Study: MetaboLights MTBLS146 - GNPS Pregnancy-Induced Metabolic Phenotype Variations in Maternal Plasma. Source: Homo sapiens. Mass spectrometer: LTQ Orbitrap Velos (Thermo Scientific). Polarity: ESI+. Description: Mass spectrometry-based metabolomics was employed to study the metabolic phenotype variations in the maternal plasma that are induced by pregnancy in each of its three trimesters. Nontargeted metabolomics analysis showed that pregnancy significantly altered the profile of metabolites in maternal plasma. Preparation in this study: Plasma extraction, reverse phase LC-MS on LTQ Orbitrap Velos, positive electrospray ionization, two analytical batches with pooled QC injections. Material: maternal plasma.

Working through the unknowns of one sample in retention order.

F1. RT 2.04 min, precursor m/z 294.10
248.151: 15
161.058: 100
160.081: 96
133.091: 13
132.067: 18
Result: Ion formula probably C10H17N2O8+. What was isolated is the M+1 isotope of that ion.

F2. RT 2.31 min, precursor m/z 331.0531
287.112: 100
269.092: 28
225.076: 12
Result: Likely metal adduct ion.

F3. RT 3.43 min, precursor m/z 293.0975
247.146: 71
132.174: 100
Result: Likely metal adduct ion. This scan alone may not settle the call.

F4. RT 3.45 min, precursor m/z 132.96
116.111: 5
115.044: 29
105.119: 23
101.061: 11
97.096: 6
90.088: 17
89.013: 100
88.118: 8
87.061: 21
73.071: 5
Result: Likely inorganic or metal-containing ion. This scan alone may not settle the call.

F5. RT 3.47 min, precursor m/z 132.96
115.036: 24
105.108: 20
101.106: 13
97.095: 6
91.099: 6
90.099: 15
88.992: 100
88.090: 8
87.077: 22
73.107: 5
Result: Likely inorganic or metal-containing ion. This scan alone may not settle the call.

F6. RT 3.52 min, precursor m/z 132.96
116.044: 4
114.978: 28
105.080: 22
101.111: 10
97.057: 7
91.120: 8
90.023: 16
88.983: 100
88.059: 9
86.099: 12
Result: Likely inorganic or metal-containing ion. This scan alone may not settle the call.

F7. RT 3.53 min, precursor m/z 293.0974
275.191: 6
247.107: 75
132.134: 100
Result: Likely metal adduct ion. This scan alone may not settle the call.

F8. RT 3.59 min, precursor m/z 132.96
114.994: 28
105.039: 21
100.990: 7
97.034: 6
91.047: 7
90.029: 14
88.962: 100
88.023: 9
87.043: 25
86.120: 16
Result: Likely inorganic or metal-containing ion. This scan alone may not settle the call.

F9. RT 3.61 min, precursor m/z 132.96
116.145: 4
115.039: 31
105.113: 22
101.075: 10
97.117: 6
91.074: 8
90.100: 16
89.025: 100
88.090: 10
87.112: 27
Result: Likely inorganic or metal-containing ion. This scan alone may not settle the call.

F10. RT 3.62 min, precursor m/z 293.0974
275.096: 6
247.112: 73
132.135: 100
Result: Likely metal adduct ion. This scan alone may not settle the call.

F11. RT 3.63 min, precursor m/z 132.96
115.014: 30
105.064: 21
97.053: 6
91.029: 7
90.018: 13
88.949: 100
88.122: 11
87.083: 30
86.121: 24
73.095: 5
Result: Likely inorganic or metal-containing ion. This scan alone may not settle the call.

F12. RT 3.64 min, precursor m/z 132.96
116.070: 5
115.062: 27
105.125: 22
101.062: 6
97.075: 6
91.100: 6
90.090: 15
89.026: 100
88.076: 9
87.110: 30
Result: Likely inorganic or metal-containing ion. This scan alone may not settle the call.

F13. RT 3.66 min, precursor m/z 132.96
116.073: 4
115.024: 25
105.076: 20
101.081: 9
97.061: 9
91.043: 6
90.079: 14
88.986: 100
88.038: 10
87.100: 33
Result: Likely inorganic or metal-containing ion. This scan alone may not settle the call.

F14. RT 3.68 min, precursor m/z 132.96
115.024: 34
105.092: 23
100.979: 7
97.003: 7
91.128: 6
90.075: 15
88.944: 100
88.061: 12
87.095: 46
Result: Likely inorganic or metal-containing ion. This scan alone may not settle the call.

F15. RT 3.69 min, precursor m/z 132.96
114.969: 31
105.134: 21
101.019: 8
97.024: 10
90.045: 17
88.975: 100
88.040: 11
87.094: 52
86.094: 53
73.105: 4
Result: Likely inorganic or metal-containing ion. This scan alone may not settle the call.

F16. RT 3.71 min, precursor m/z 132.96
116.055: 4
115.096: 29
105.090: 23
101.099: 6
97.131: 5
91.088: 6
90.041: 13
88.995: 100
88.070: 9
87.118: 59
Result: Likely inorganic or metal-containing ion. This scan alone may not settle the call.

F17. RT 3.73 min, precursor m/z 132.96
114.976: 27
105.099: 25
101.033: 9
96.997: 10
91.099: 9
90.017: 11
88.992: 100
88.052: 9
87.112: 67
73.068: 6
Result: Likely inorganic or metal-containing ion. This scan alone may not settle the call.

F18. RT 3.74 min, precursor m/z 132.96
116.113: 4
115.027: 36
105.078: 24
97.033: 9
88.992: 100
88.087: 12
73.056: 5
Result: Likely inorganic or metal-containing ion. This scan alone may not settle the call.

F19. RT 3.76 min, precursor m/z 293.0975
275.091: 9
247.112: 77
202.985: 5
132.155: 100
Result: Likely metal adduct ion. This scan alone may not settle the call.

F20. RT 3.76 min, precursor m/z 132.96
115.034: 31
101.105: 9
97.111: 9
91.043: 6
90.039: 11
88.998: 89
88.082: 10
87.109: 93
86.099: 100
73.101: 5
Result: Likely inorganic or metal-containing ion. This scan alone may not settle the call.

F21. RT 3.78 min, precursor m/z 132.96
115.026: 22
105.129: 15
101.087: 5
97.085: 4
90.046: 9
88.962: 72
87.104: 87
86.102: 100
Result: Likely inorganic or metal-containing ion. This scan alone may not settle the call.

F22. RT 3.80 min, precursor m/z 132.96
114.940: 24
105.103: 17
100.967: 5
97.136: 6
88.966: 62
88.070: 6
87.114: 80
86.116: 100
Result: Likely inorganic or metal-containing ion. This scan alone may not settle the call.

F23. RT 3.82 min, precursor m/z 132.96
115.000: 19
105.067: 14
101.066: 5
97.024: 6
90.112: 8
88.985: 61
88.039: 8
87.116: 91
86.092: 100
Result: Likely inorganic or metal-containing ion. This scan alone may not settle the call.

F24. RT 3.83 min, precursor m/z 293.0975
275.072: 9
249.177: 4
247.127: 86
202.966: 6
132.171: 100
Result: Likely metal adduct ion. This scan alone may not settle the call.

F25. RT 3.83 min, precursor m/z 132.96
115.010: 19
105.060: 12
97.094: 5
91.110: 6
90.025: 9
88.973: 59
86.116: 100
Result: Likely inorganic or metal-containing ion. This scan alone may not settle the call.

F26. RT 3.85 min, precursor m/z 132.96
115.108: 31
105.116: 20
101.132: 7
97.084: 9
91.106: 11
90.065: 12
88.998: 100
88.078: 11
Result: Likely inorganic or metal-containing ion. This scan alone may not settle the call.

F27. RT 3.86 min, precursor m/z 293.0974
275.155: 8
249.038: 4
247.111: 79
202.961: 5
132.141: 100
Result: Likely metal adduct ion. This scan alone may not settle the call.

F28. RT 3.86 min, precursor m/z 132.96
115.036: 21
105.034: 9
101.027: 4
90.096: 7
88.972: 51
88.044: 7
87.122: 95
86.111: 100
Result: Likely inorganic or metal-containing ion. This scan alone may not settle the call.

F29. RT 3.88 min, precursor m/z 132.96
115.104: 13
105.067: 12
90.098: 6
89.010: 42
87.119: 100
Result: Likely inorganic or metal-containing ion. This scan alone may not settle the call.

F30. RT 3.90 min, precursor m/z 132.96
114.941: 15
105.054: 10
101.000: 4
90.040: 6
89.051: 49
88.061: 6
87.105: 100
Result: Likely inorganic or metal-containing ion. This scan alone may not settle the call.
